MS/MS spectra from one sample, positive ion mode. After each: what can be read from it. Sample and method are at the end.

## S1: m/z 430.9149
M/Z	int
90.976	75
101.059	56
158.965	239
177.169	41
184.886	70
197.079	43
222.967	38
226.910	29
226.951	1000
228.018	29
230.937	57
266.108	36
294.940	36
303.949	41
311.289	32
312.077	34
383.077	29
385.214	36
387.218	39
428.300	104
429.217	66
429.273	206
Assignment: Likely inorganic or metal-containing ion. Retention 9.7 min.

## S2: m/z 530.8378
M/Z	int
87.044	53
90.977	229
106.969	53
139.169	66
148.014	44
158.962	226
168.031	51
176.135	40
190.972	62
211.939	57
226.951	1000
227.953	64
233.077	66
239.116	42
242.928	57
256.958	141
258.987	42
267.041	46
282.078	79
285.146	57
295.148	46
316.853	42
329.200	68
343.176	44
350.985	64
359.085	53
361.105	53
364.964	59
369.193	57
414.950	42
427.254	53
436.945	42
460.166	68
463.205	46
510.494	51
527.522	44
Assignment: Probably not a sample metabolite as such: salt cluster ion, C5H9O12Cl2Na7K+. This scan alone may not settle the call. Retention 9.7 min.

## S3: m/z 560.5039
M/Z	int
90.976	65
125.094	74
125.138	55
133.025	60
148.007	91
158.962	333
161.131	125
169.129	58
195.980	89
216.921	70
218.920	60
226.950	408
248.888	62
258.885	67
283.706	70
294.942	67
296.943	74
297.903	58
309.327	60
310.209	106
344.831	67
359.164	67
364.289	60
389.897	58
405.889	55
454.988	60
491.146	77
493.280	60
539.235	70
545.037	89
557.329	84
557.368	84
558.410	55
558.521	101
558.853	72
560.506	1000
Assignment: Best ion formula, uncertain: C36H66NO3+. This scan alone may not settle the call. Retention 9.7 min.

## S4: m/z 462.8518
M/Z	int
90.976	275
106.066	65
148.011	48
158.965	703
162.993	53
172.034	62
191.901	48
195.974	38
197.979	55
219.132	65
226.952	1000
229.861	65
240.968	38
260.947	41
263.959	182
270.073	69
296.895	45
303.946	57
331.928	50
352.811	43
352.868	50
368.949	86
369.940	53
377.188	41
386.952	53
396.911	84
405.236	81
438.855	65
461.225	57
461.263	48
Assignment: Likely inorganic or metal-containing ion. Retention 9.7 min.

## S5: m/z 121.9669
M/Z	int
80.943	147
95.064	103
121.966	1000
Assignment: Likely inorganic or metal-containing ion. This scan alone may not settle the call. Retention 9.7 min.

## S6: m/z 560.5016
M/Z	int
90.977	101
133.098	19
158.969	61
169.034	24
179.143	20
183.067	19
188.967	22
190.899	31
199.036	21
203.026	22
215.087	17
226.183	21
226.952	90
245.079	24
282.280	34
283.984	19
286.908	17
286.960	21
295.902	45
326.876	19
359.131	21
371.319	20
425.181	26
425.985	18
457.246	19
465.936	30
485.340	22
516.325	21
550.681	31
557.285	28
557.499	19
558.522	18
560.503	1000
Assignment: Best ion formula, uncertain: C36H66NO3+. This scan alone may not settle the call. Retention 9.7 min.

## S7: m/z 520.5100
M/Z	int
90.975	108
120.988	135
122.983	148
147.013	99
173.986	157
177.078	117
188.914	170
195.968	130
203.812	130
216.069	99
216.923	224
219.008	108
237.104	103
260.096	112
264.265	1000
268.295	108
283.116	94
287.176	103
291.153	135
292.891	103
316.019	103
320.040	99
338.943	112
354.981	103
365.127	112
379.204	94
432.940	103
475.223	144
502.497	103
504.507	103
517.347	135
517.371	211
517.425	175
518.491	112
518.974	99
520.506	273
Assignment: Best ion formula, uncertain: C34H66NO2+. Some main peaks are unassigned, so the spectrum may be mixed. Retention 9.7 min.

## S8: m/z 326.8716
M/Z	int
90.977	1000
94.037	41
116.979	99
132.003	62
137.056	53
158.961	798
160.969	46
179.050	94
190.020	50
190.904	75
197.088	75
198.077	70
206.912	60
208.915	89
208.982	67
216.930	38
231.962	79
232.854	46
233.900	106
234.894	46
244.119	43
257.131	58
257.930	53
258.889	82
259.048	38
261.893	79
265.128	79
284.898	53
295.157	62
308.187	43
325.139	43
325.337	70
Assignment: Likely inorganic or metal-containing ion. This scan alone may not settle the call. Retention 9.7 min.

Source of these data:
Source: Homo sapiens
Acquired on: impact
Run details: clinical group: healthy; time: day 24; material: feces; extract: ethanol-water (9:1); method: C18 reverse phase, ESI positive, Maxis Impact HD
Study: Malawi Legume Study
Repository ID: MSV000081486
